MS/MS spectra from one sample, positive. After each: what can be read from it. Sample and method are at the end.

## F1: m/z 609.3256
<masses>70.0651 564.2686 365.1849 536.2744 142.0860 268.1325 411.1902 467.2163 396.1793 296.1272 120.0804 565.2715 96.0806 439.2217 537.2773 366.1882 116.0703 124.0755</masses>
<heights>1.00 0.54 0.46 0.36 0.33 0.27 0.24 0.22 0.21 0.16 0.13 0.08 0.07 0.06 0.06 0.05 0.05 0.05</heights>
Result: Neutral losses: C2H7N to 564.2686. Small ions: 142.0860 C7H12NO2+, 120.0804 C8H10N+, 116.0703 C5H10NO2+, 96.0806 C6H10N+, 70.0651 C4H8N+. Retention time: 6.2 min.

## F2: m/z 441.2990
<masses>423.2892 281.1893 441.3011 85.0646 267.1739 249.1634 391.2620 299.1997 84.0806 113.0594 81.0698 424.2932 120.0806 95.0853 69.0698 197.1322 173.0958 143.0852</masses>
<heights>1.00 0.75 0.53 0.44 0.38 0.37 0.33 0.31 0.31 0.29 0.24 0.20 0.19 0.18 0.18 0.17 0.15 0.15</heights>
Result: Neutral losses: H2O to 423.2892. Small ions: 143.0852 C11H11+, 120.0806 C8H10N+, 113.0594 C6H9O2+, 95.0853 C7H11+, 85.0646 C5H9O+, 84.0806 C5H10N+, 81.0698 C6H9+, 69.0698 C5H9+. Retention time: 6.3 min.

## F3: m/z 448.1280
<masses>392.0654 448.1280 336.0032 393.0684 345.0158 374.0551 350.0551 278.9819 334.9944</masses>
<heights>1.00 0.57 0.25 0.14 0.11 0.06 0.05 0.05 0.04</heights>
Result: Likely metal adduct ion. (p = 0.50). Retention time: 6.4 min.

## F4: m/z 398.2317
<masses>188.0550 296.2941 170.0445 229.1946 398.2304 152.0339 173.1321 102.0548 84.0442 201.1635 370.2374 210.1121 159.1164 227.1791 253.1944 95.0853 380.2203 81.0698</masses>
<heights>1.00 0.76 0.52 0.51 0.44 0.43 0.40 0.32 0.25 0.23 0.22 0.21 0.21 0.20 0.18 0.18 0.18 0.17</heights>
<annotation>"" "" "C7H8NO4+" "C17H25+" "C24H32NO4+ precursor" "C7H6NO3+" "C13H17+" "C4H8NO2+" "C4H6NO+" "C15H21+" "C23H32NO3+" "C11H16NO3+" "C12H15+" "C17H23+" "C19H25+" "C7H11+" "C24H30NO3+" "C6H9+"</annotation>
Result: Likely formula C24H31NO4 ([M+H]+, ion C24H32NO4+). Class: Pyrrolines. (p = 0.90). Retention time: 6.4 min.
Chance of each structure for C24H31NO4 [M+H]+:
- Altercrasin E, CC=CC1C=C2C=CC3CC(C)CCC3C2(C)C(=O)C12C(=O)NC(C(C)O)C2=O 0.15
- CC=CC=CC1C=CC2CC(C)C=CC2C1(C)C(O)=C1C(=O)NC(C(C)O)C1=O (in silico) 0.10
- not listed 0.75

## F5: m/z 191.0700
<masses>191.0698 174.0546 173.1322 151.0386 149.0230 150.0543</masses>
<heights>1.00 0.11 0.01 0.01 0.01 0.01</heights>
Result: Tentative composition C11H11O3+. A better scan would help confirm this. Retention time: 6.4 min.

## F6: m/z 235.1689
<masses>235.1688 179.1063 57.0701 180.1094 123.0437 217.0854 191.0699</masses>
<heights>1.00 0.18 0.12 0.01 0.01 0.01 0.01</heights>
<annotation>"C15H23O2+ precursor" "C11H15O2+" "C4H9+" "" "C7H7O2+" "" ""</annotation>
Result: [M+H]+ of C15H22O2, probably 3,5-Ditert-butyl-4-hydroxybenzaldehyde, CC(C)(C)c1cc(C=O)cc(C(C)(C)C)c1O. (p = 0.88). Retention time: 6.5 min.
Chance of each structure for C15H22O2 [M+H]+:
- 3,5-Ditert-butyl-4-hydroxybenzaldehyde, CC(C)(C)c1cc(C=O)cc(C(C)(C)C)c1O 0.88
- 3,5-Di-tert-butylsalicylaldehyde, CC(C)(C)c1cc(C=O)c(O)c(C(C)(C)C)c1 0.06
- not listed 0.06

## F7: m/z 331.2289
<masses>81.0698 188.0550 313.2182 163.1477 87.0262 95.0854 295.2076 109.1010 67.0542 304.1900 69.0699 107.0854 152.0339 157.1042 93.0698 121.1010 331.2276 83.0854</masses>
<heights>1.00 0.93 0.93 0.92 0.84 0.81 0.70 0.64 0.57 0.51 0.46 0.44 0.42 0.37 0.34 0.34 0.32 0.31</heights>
<annotation>"C6H9+" "" "" "C12H19+" "" "C7H11+" "" "C8H13+" "C5H7+" "" "C5H9+" "C8H11+" "" "" "C7H9+" "C9H13+" "C21H31O3+ precursor" "C6H11+"</annotation>
Result: Tentative composition C21H31O3+. (p = 0.74). Retention time: 6.5 min.

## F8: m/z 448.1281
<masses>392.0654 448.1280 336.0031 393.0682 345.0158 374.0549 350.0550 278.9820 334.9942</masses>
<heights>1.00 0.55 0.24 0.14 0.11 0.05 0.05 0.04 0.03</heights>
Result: Likely metal adduct ion. (p = 0.50). Retention time: 6.5 min.

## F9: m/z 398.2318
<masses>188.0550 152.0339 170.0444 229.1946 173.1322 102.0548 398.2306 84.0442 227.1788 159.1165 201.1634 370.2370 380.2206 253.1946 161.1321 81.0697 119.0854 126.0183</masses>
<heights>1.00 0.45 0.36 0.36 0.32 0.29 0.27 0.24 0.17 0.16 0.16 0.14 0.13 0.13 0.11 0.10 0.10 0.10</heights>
<annotation>"" "C7H6NO3+" "C7H8NO4+" "C17H25+" "C13H17+" "C4H8NO2+" "C24H32NO4+ precursor" "C4H6NO+" "C17H23+" "C12H15+" "C15H21+" "C23H32NO3+" "C24H30NO3+" "C19H25+" "C12H17+" "C6H9+" "C9H11+" "C5H4NO3+"</annotation>
Result: Likely formula C24H31NO4 ([M+H]+, ion C24H32NO4+). Class: Pyrrolines. (p = 0.94). Retention time: 6.6 min.
Chance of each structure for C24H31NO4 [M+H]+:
- Altercrasin E, CC=CC1C=C2C=CC3CC(C)CCC3C2(C)C(=O)C12C(=O)NC(C(C)O)C2=O 0.15
- CC=CC=CC1C=CC2CC(C)C=CC2C1(C)C(O)=C1C(=O)NC(C(C)O)C1=O (in silico) 0.10
- not listed 0.75

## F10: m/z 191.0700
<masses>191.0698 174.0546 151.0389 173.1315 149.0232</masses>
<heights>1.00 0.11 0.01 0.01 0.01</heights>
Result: Tentative composition C11H11O3+. A better scan would help confirm this. Retention time: 6.6 min.

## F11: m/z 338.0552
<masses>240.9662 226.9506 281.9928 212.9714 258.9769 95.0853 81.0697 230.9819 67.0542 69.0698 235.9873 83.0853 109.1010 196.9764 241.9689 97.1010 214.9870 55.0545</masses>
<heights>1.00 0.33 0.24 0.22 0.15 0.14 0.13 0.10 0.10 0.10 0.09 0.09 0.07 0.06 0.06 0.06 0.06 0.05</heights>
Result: Likely inorganic or metal-containing ion. (p = 0.80). Retention time: 6.6 min.

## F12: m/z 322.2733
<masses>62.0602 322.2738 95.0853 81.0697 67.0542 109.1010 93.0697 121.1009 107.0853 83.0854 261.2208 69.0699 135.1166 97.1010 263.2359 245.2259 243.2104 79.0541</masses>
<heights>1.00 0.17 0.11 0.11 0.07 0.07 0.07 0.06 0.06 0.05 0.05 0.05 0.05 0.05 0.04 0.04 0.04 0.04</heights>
<annotation>"C2H8NO+" "C20H36NO2+ precursor" "C7H11+" "C6H9+" "C5H7+" "C8H13+" "C7H9+" "C9H13+" "C8H11+" "C6H11+" "C18H29O+" "C5H9+" "C10H15+" "C7H13+" "C18H31O+" "" "" ""</annotation>
Result: A weak lead: NAE 18:3, C20H35NO2, [M+H]+. (p = 0.97). Retention time: 6.7 min.

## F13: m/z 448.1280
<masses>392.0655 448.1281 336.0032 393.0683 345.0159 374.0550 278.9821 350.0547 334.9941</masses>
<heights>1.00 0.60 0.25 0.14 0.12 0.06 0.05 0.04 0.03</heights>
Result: Likely metal adduct ion. (p = 0.50). Retention time: 6.7 min.

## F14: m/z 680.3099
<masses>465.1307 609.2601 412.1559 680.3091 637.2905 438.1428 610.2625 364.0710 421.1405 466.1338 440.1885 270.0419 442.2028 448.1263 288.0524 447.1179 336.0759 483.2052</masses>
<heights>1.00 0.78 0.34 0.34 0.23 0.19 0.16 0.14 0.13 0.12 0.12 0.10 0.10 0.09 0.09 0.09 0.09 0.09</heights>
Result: Unknown. Retention time: 6.7 min.

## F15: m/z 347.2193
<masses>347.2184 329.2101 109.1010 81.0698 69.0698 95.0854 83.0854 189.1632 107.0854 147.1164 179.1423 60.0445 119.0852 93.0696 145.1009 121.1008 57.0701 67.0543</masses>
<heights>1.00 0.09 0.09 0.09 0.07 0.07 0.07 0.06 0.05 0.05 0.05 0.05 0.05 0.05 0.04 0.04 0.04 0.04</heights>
<annotation>"C19H32NaO4+ precursor" "" "C8H13+" "C6H9+" "C5H9+" "C7H11+" "C6H11+" "C14H21+" "C8H11+" "C11H15+" "C12H19O+" "" "C9H11+" "C7H9+" "C11H13+" "C9H13+" "C4H9+" "C5H7+"</annotation>
Result: Likely formula C19H32O4 ([M+Na]+, ion C19H32NaO4+). (p = 0.76). Retention time: 6.7 min.

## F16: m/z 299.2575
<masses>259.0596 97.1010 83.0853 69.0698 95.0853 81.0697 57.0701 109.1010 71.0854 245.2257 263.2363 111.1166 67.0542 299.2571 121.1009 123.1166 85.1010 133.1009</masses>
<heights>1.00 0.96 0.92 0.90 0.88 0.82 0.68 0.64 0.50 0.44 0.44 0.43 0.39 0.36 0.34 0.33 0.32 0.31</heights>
<annotation>"" "C7H13+" "C6H11+" "C5H9+" "C7H11+" "C6H9+" "C4H9+" "C8H13+" "C5H11+" "C18H29+" "C18H31O+" "C8H15+" "C5H7+" "C18H35O3+ precursor" "C9H13+" "C9H15+" "C6H13+" "C10H13+"</annotation>
Result: Composition C18H35O3+; not identified further. (p = 1.00). Retention time: 6.8 min.

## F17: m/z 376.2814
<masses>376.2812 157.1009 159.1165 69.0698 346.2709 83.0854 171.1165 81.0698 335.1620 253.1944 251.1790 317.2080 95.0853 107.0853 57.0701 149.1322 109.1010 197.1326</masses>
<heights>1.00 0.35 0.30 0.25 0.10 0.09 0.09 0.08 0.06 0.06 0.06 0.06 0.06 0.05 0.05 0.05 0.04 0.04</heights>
<annotation>"C21H39NNaO3+ precursor" "C12H13+" "C12H15+" "C5H9+" "C20H37NNaO2+" "C6H11+" "C13H15+" "C6H9+" "" "C19H25+" "" "C18H30NaO3+" "C7H11+" "C8H11+" "C4H9+" "C11H17+" "C8H13+" "C15H17+"</annotation>
Result: Tentative composition C21H39NNaO3+. Another ion of the same compound would help confirm this. (p = 0.77). Retention time: 6.8 min.

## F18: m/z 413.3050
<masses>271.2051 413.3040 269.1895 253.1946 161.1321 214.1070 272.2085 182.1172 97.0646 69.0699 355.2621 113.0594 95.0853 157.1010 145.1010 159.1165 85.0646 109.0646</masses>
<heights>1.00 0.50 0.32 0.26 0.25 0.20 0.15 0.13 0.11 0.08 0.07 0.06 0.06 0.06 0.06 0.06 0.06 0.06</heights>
<annotation>"C19H27O+" "C27H41O3+ precursor" "C19H25O+" "C19H25+" "C12H17+" "" "" "" "C6H9O+" "C5H9+" "C24H35O2+" "C6H9O2+" "C7H11+" "C12H13+" "C11H13+" "C12H15+" "C5H9O+" "C7H9O+"</annotation>
Result: Likely formula C27H40O3 ([M+H]+, ion C27H41O3+). (p = 0.78). Retention time: 6.8 min.

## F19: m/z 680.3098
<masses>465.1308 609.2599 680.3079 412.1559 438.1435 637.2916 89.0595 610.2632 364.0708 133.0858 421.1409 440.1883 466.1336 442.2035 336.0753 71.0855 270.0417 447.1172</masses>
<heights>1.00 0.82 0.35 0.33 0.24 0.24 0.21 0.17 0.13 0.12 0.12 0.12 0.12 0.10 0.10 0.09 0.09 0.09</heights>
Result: Small ions: 133.0858 C6H13O3+, 89.0595 C4H9O2+, 71.0855 C5H11+. Retention time: 7.0 min.

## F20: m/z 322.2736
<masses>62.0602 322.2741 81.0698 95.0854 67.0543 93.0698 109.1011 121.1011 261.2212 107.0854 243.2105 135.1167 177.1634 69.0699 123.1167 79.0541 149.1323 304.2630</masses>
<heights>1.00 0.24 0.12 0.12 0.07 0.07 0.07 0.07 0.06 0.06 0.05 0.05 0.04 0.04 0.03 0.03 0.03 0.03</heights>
<annotation>"C2H8NO+" "C20H36NO2+ precursor" "C6H9+" "C7H11+" "C5H7+" "C7H9+" "C8H13+" "C9H13+" "C18H29O+" "C8H11+" "C18H27+" "C10H15+" "" "" "" "" "" ""</annotation>
Result: A weak lead: NAE 18:3, C20H35NO2, [M+H]+. (p = 0.98). Retention time: 7.1 min.

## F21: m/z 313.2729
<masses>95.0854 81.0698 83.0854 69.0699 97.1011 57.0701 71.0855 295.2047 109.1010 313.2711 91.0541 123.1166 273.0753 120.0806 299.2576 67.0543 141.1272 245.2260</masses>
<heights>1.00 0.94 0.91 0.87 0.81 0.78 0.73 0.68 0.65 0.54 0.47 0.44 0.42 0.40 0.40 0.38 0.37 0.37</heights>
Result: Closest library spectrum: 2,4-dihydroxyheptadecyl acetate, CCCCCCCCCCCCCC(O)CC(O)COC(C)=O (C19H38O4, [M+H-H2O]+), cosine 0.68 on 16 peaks; too weak to name it. Tentative formulas, best first: C19H37O3+ 0.76. If C19H37O3+: peaks explained: 299.2576 C18H35O3+, 245.2260 C18H29+, 141.1272 C9H17O+, 123.1166 C9H15+, 109.1010 C8H13+, 97.1011 C7H13+, 95.0854 C7H11+, 91.0541 C7H7+, 83.0854 C6H11+, 81.0698 C6H9+, 71.0855 C5H11+, 69.0699 C5H9+, 67.0543 C5H7+, 57.0701 C4H9+. Retention time: 7.1 min.

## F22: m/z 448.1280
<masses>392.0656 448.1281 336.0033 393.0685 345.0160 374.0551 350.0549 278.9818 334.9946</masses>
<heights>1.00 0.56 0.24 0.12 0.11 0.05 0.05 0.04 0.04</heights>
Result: Likely metal adduct ion. (p = 0.50). Retention time: 7.1 min.

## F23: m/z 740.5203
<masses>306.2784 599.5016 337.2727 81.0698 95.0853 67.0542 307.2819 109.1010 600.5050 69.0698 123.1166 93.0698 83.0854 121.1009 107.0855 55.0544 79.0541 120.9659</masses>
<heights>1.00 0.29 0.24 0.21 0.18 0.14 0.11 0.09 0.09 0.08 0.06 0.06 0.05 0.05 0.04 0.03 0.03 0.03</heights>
<annotation>"C20H36NO+" "C39H67O4+" "C21H37O3+" "C6H9+" "C7H11+" "C5H7+" "" "C8H13+" "" "C5H9+" "C9H15+" "C7H9+" "C6H11+" "C9H13+" "" "" "" ""</annotation>
Result: Likely formula C41H74NO8P ([M+H]+, ion C41H75NO8P+). (p = 0.99). Retention time: 7.2 min.
Chance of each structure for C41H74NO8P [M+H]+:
- LNAPE 18:2/N-18:2, CCCCCC=CCC=CCCCCCCCC(=O)NCCOP(=O)(O)OCC(O)COC(=O)CCCCCCCC=CCC=CCCCCC 0.30
- not listed 0.70

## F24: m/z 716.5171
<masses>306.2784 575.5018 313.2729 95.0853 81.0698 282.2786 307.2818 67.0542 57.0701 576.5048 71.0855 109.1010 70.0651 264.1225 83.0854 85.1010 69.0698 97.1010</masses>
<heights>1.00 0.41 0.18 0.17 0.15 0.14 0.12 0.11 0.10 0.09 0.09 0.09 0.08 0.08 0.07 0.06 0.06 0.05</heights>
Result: Small ions: 109.1010 C8H13+, 95.0853 C7H11+, 85.1010 C6H13+, 83.0854 C6H11+, 81.0698 C6H9+, 71.0855 C5H11+, 70.0651 C4H8N+, 69.0698 C5H9+, 67.0542 C5H7+, 57.0701 C4H9+. Retention time: 7.3 min.

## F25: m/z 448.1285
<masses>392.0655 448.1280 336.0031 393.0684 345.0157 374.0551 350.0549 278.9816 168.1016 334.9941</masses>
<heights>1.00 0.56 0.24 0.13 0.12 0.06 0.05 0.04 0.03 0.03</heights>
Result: Likely metal adduct ion. (p = 0.50). Retention time: 7.3 min.

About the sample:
Species: Alternaria
MS platform: Q Exactive
Study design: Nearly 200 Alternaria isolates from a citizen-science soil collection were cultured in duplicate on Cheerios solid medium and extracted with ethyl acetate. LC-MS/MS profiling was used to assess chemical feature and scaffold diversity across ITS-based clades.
Material: fungal culture extract
Time: 3 weeks
Method: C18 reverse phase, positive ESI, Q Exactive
Extract: ethyl acetate
Dataset: Chemical and Genetic Fungal Diversity
